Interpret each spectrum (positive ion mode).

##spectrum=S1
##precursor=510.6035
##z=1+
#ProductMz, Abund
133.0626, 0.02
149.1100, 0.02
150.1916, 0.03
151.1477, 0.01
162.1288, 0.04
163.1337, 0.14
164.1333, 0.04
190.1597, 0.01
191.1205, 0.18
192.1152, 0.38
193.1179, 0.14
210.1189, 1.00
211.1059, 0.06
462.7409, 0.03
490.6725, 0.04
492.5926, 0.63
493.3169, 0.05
Neutral losses: H2O to 492.5926. Low-mass fragments fit 163.1337 C8H19O3+. Retention 7.4 min.

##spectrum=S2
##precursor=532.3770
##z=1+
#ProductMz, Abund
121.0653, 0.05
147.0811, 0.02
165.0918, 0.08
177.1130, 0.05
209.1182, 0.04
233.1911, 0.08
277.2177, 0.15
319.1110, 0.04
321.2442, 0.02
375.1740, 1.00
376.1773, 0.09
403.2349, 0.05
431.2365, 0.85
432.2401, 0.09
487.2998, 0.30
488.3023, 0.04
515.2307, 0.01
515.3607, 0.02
Low-mass fragments fit 165.0918 C10H13O2+, 121.0653 C8H9O+. Retention 5.9 min.

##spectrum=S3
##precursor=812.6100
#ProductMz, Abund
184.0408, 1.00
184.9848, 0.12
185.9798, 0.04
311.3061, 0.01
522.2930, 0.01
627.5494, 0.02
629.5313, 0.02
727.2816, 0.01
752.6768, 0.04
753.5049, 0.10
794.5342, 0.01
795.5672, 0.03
A weak lead: PC 38:4, C46H84NO8P, [M+H]+. What was isolated is the M+2 isotope of that ion. Retention 20.7 min.

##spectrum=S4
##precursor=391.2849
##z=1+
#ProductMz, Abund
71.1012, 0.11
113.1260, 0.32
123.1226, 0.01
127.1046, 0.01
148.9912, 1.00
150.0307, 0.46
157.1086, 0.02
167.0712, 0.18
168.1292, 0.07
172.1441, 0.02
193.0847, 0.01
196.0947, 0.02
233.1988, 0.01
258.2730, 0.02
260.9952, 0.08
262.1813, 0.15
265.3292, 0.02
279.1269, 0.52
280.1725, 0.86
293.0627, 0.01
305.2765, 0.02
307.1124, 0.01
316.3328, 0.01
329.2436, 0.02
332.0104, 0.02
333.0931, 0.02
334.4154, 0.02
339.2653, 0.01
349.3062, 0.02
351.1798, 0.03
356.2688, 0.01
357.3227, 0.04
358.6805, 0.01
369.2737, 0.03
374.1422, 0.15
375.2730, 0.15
Best ion formula, uncertain: C24H39O4+. Much of the strong signal is not assigned to this ion. Retention 20.9 min.

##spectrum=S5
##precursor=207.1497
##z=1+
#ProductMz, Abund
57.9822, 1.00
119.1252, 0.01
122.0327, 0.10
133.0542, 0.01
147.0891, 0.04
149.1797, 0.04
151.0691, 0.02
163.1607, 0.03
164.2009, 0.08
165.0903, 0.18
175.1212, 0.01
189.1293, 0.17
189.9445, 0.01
Composition C12H19N2O+; not identified further. This scan alone may not settle the call. Much of the strong signal is not assigned to this ion. Retention 3.0 min.

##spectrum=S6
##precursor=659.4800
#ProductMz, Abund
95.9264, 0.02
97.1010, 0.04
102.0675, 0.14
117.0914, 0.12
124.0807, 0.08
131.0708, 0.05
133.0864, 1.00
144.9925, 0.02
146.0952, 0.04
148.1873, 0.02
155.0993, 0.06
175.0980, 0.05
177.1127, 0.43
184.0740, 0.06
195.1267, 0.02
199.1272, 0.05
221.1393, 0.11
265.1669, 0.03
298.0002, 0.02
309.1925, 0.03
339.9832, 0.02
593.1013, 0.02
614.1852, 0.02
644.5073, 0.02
Low-mass fragments fit 133.0864 C6H13O3+, 131.0708 C6H11O3+, 117.0914 C6H13O2+. Retention 10.2 min.

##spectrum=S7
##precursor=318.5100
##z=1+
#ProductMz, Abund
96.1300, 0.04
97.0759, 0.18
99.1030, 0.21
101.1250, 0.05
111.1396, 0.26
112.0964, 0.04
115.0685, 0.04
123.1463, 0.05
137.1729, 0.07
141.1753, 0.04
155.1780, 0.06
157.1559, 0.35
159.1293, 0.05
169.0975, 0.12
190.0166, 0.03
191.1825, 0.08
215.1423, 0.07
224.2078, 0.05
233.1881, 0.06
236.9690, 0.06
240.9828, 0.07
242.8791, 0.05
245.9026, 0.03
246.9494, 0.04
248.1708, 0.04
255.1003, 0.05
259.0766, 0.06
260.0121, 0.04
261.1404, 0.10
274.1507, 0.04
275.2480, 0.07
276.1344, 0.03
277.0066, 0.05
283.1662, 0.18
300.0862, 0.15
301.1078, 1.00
Low-mass fragments fit 97.0759 C5H9N2+. Retention 13.0 min.

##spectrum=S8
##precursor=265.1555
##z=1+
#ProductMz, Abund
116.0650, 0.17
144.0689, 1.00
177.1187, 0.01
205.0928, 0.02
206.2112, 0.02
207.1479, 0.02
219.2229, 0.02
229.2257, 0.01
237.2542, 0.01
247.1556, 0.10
Best ion formula, uncertain: C14H21N2O3+. Retention 2.9 min.
Assigned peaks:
- 144.0689 = C9H8N2+•

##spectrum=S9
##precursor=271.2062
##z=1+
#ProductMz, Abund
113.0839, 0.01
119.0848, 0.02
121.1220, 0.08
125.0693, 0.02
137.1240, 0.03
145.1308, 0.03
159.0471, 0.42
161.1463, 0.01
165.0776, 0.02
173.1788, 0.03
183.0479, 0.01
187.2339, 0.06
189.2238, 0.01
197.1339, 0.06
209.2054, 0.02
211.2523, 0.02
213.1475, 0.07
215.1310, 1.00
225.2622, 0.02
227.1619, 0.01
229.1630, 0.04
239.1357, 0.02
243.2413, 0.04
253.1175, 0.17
Best ion formula, uncertain: C19H27O+. The call may need more than this one scan. Retention 12.2 min.

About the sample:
Mass spectrometer: LTQ Velos ETD
Study design: Cerebrospinal fluid from patients with undiagnosed diseases, their relatives and a reference population of people with no known metabolic disease was analysed by lipidomics and metabolomics. Each patient is compared against the reference population to find outlying metabolites and lipids.
Method: LC-MS/MS lipidomics, positive mode
Run type: pooled QC
Project: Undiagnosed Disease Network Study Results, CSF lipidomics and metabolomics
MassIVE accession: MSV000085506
